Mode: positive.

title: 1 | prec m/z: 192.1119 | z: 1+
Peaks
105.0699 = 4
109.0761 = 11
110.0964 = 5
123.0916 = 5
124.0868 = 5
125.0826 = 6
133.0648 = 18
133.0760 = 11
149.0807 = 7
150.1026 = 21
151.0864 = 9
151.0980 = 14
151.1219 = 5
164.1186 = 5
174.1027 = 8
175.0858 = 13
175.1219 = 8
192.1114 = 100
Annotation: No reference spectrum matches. No confident formula. Mass differences fit NH3 to 175.0858. Low-mass fragments fit 174.1027 C10H12N3+, 164.1186 C9H14N3+, 151.0980 C7H11N4+, 151.0864 C8H11N2O+, 150.1026 C8H12N3+, 133.0760 C8H9N2+, 125.0826 C5H9N4+, 124.0868 C6H10N3+, 123.0916 C7H11N2+, 110.0964 C7H12N+, 109.0761 C6H9N2+, 105.0699 C8H9+. Elutes at 463 s.

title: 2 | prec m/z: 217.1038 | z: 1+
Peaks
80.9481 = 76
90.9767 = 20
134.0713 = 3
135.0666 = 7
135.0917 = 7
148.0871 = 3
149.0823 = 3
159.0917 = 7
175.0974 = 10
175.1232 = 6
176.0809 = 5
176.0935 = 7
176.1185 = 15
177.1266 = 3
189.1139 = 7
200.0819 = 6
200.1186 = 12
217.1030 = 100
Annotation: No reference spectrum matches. No confident formula. Elutes at 463 s.

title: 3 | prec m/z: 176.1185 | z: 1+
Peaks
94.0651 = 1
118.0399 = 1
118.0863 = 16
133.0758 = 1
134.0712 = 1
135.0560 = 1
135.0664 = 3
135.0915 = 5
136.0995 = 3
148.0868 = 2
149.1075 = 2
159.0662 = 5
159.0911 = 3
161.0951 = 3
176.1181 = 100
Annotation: Ion formula C10H14N3+; adduct and structure open. Elutes at 463 s.

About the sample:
Species: Cucumis melo
MS platform: Q Exactive
Run details: material: stem 5; treatment: uninoculated control
Data set: bacterized plants
Keywords: Bacterized plants
Repository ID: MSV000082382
